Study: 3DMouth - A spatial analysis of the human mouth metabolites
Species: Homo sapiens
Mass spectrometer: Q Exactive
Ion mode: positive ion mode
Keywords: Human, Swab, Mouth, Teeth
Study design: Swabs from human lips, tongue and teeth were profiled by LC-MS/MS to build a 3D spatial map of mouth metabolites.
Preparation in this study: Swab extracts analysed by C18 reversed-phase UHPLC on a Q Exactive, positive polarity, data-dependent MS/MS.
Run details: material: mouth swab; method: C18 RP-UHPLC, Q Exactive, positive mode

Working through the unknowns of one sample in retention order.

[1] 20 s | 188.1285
(84.081, 1) (C5H10N+)
(84.960, 5)
(85.029, 2) (C4H5O2+)
(88.022, 1)
(99.046, 2) (C5H7O2+)
(100.076, 18) (C5H10NO+)
(101.081, 1)
(102.972, 1)
(114.092, 4) (C6H12NO+)
(115.100, 2)
(116.108, 1) (C6H14NO+)
(121.974, 1)
(126.093, 1) (C7H12NO+)
(130.161, 2)
(142.161, 1)
(144.104, 1)
(145.051, 1)
(145.076, 6)
(155.072, 1)
(160.097, 3) (C7H14NO3+)
(161.085, 1)
(164.963, 1)
(171.058, 15)
(172.059, 2)
(172.954, 1)
(174.947, 1)
(183.952, 1)
(188.128, 100) (C9H18NO3+ precursor)
Annotation: Best ion formula, uncertain: C9H18NO3+.

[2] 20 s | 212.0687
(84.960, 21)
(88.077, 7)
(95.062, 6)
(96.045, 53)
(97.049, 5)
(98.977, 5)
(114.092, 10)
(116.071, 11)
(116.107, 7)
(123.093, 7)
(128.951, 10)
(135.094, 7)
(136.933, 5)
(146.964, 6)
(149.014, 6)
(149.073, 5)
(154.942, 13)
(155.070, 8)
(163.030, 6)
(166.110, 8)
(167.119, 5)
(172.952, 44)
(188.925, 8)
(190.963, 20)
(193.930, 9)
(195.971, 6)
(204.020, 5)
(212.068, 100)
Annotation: Best ion formula, uncertain: C8H15KNO3+. Another ion of the same compound would help confirm this.

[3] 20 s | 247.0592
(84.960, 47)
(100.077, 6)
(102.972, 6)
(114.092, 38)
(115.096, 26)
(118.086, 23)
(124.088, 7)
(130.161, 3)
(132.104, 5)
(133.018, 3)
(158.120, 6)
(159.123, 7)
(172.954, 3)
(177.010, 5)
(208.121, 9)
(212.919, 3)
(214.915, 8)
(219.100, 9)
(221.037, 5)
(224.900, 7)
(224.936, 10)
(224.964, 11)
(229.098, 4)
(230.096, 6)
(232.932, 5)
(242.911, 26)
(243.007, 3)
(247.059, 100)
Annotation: By mass alone: 118.086 C5H12NO2+. No formula scored well. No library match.

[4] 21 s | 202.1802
(84.081, 2)
(84.960, 4)
(85.029, 2)
(85.065, 2) (C5H9O+)
(102.092, 44) (C5H12NO+)
(103.095, 3)
(114.092, 2)
(118.881, 1)
(120.102, 2) (C5H14NO2+)
(120.879, 29)
(123.117, 2) (C9H15+)
(128.951, 1)
(130.159, 4) (C8H20N+)
(146.117, 2) (C7H16NO2+)
(146.961, 1)
(156.975, 2)
(159.091, 2)
(161.905, 1)
(172.952, 2)
(174.985, 2)
(179.915, 3)
(179.991, 7)
(180.991, 1)
(185.071, 4)
(197.926, 6)
(198.002, 3)
(202.180, 100) (C11H24NO2+ precursor)
Annotation: Tentatively 4-Hydroxy-1-(2-hydroxyethyl)-2,2,6,6-tetramethylpiperidine, CC1(C)CC(O)CC(C)(C)N1CCO or a related isomer (C11H23NO2, [M+H]+).
Possible structures for C11H23NO2 [M+H]+ (probability): 4-Hydroxy-1-(2-hydroxyethyl)-2,2,6,6-tetramethylpiperidine, CC1(C)CC(O)CC(C)(C)N1CCO 0.28 | not listed 0.72

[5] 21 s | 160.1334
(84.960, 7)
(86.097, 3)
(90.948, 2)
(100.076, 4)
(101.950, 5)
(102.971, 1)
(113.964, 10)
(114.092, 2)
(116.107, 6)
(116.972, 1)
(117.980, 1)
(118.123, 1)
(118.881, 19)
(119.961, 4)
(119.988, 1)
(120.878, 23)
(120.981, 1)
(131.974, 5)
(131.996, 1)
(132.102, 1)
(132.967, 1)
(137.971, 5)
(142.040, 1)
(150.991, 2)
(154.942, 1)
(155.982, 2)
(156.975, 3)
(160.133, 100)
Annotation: Composition C8H18NO2+; not identified further.

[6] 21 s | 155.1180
(83.050, 1) (C5H7O+)
(84.960, 2)
(90.948, 1)
(100.076, 22) (C5H10NO+)
(101.079, 1)
(110.060, 4) (C6H8NO+)
(110.072, 11)
(111.044, 1)
(111.092, 1) (C6H11N2+)
(112.076, 1) (C6H10NO+)
(113.071, 1) (C5H9N2O+)
(113.964, 4)
(114.092, 1) (C6H12NO+)
(115.099, 12)
(115.957, 1)
(115.964, 1)
(125.108, 1) (C7H13N2+)
(131.974, 2)
(132.969, 1)
(133.967, 2)
(136.931, 3)
(137.071, 1)
(138.055, 2)
(139.086, 1) (C7H11N2O+)
(140.071, 1)
(150.991, 3)
(151.978, 2)
(155.118, 100) (C8H15N2O+ precursor)
Annotation: Likely formula C8H14N2O ([M+H]+, ion C8H15N2O+).

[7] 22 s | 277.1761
(84.960, 12)
(85.053, 2)
(87.046, 4) (C4H7O2+)
(100.076, 42) (C5H10NO+)
(101.080, 2)
(102.093, 3) (C5H12NO+)
(112.076, 10) (C6H10NO+)
(114.092, 6) (C6H12NO+)
(128.072, 2)
(130.086, 40) (C6H12NO2+)
(131.091, 3)
(132.103, 2)
(149.025, 3) (C8H5O3+)
(155.072, 3)
(159.090, 2)
(172.954, 2)
(173.083, 5) (C8H13O4+)
(174.112, 60) (C8H16NO3+)
(175.116, 6)
(204.935, 1)
(208.042, 2)
(226.054, 2)
(237.911, 2)
(251.050, 3)
(254.956, 2)
(255.877, 2)
(262.015, 5)
(277.175, 100) (C12H25N2O5+ precursor)
Annotation: Likely formula C12H24N2O5 ([M+H]+, ion C12H25N2O5+). Likely class: Oxazinanes.
Possible structures for C12H24N2O5 [M+H]+ (probability): [O-][N+]1(CCOCC[N+]2([O-])CCOCC2)CCOCC1 (in silico) 0.15 | 4-[2-(2-morpholin-4-yloxyethoxy)ethoxy]morpholine, C(CON1CCOCC1)OCCON1CCOCC1 0.04 | not listed 0.81

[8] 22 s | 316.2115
(81.071, 2)
(84.082, 3)
(84.961, 6)
(85.066, 2)
(99.045, 3) (C5H7O2+)
(102.092, 31) (C5H12NO+)
(115.041, 8) (C5H7O3+)
(123.119, 11) (C9H15+)
(155.071, 2)
(159.067, 17)
(165.139, 2)
(172.954, 3)
(176.094, 15)
(200.942, 2)
(216.123, 74) (C10H18NO4+)
(217.130, 12)
(226.966, 2)
(252.894, 3)
(252.918, 3)
(256.908, 7)
(274.921, 2)
(280.888, 3)
(316.211, 100) (C16H30NO5+ precursor)
Annotation: [M+H]+ of C16H29NO5; best candidate, uncertain: COC(=O)CCC(=O)OCCN1C(C)(C)CC(O)CC1(C)C.
Possible structures for C16H29NO5 [M+H]+ (probability): COC(=O)CCC(=O)OCCN1C(C)(C)CC(O)CC1(C)C 0.62 | C=C(CC(=O)OC)OOCCN1C(C)(C)CC(O)CC1(C)C 0.06 | COC(=O)CCC(=O)OCCN1C(C)(C)CCC(O)C1(C)C 0.03 | not listed 0.29

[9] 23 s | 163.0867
(84.960, 10)
(87.045, 3)
(100.076, 3)
(100.969, 3)
(103.077, 3)
(115.956, 4)
(116.964, 3)
(117.971, 2)
(118.086, 7)
(118.123, 4)
(118.969, 5)
(119.061, 14) (C7H7N2+)
(119.977, 6)
(120.066, 2)
(121.076, 11) (C7H9N2+)
(122.021, 3)
(122.084, 11)
(123.093, 5)
(128.951, 9)
(132.959, 4)
(133.965, 3)
(142.041, 3)
(146.963, 6)
(147.055, 32) (C8H7N2O+)
(149.941, 4)
(150.016, 3)
(150.969, 3)
(163.087, 100) (C9H11N2O+ precursor)
Annotation: Likely formula C9H10N2O ([M+H]+, ion C9H11N2O+).

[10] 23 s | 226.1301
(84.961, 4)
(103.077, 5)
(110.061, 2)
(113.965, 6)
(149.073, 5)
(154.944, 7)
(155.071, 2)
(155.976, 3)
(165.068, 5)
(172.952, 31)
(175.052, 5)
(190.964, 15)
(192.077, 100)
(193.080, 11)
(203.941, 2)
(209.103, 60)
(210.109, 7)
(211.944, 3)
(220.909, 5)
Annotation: Best ion formula, uncertain: C9H16N5O2+. Another ion of the same compound would help confirm this. Much of the strong signal is not assigned to this ion.

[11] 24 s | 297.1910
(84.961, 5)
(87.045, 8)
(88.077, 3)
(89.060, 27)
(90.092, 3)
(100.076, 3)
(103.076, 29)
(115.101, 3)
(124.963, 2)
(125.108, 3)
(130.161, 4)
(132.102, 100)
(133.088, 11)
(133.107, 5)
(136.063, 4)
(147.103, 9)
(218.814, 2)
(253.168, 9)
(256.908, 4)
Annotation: Best ion formula, uncertain: C13H29O7+. Much of the strong signal is not assigned to this ion.

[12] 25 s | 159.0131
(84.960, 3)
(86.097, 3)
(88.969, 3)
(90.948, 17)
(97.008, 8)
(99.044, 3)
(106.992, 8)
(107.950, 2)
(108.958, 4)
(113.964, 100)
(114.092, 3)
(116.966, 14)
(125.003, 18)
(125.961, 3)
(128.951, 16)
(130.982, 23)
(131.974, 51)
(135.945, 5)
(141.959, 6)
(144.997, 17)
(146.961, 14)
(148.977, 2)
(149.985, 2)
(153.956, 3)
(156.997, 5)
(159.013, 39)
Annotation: Reads as inorganic or metal-containing ion.

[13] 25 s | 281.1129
(83.087, 2)
(84.961, 3)
(87.045, 6) (C4H7O2+)
(89.060, 39) (C4H9O2+)
(107.071, 34) (C4H11O3+)
(114.093, 3)
(133.087, 5)
(136.065, 3)
(147.057, 6) (C8H7N2O+)
(149.072, 7) (C8H9N2O+)
(158.067, 3)
(175.053, 12)
(193.097, 28) (C10H13N2O2+)
(194.105, 3)
(202.915, 15)
(219.076, 100) (C11H11N2O3+)
(220.082, 13)
(220.925, 10)
(230.909, 8)
(237.087, 40) (C11H13N2O4+)
(238.930, 3)
(238.954, 12)
(245.190, 5)
(248.918, 3)
(258.901, 25)
Annotation: Best ion formula, uncertain: C13H17N2O5+.
Possible structures for C13H18N2O6 [M+H-H2O]+ (probability): Cc1ccc(NC(=O)OCCO)cc1NC(=O)OCCO 0.30 | not listed 0.70

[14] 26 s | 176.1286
(87.046, 5) (C4H7O2+)
(88.023, 4)
(88.077, 5) (C4H10NO+)
(90.949, 4)
(97.009, 4)
(100.076, 72) (C5H10NO+)
(101.081, 5)
(106.994, 6)
(113.965, 5)
(114.092, 44) (C6H12NO+)
(115.100, 62)
(116.104, 5)
(119.051, 4)
(125.003, 15)
(128.951, 12)
(130.123, 20) (C7H16NO+)
(131.976, 3)
(135.055, 12)
(135.093, 5)
(136.931, 7)
(146.962, 11)
(149.014, 4)
(149.073, 4)
(154.942, 23)
(161.073, 6)
(172.932, 3)
(172.952, 100)
(176.129, 29) (C8H18NO3+ precursor)
Annotation: Likely formula C8H17NO3 ([M+H]+, ion C8H18NO3+).

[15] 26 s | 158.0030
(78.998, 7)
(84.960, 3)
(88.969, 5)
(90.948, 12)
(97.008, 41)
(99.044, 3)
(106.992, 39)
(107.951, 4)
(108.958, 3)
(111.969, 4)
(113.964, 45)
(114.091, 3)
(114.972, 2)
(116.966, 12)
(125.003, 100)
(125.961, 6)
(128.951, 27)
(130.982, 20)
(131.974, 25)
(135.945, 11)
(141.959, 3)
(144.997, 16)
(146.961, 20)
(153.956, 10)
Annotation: Reads as inorganic or metal-containing ion.

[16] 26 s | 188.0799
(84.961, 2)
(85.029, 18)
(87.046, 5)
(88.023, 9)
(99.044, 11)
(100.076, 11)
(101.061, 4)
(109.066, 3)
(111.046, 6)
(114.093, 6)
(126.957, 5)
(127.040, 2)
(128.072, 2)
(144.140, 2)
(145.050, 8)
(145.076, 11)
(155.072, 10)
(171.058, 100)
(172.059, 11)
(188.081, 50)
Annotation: Best ion formula, uncertain: C8H11N3NaO+. Another ion of the same compound would help confirm this.

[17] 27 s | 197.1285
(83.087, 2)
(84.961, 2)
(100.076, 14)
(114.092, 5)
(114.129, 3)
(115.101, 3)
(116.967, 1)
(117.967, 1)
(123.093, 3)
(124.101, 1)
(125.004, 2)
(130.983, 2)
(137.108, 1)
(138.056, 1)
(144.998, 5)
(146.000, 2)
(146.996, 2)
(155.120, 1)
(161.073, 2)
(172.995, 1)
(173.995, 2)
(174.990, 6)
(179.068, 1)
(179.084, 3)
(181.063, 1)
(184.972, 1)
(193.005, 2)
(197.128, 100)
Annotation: Best ion formula, uncertain: C10H17N2O2+.

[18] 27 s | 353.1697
(188.079, 100) (C8H11N3NaO+)
(189.066, 14) (C10H9N2O2+)
(189.085, 11)
Annotation: Likely formula C8H11N3O ([2M+Na]+, ion C16H22N6NaO2+). Another ion of the same compound would help confirm this.

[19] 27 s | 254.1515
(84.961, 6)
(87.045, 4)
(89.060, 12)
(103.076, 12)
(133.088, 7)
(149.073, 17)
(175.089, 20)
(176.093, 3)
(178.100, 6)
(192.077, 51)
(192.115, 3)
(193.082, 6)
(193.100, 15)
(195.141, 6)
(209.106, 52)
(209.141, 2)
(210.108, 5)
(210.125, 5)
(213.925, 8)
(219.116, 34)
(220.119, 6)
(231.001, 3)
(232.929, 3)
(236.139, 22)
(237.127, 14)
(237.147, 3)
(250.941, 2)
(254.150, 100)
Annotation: Mass differences fit NH3 to 237.127, H2O + NH3 to 219.116. By mass alone: 89.060 C4H9O2+, 87.045 C4H7O2+. No formula scored well. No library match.
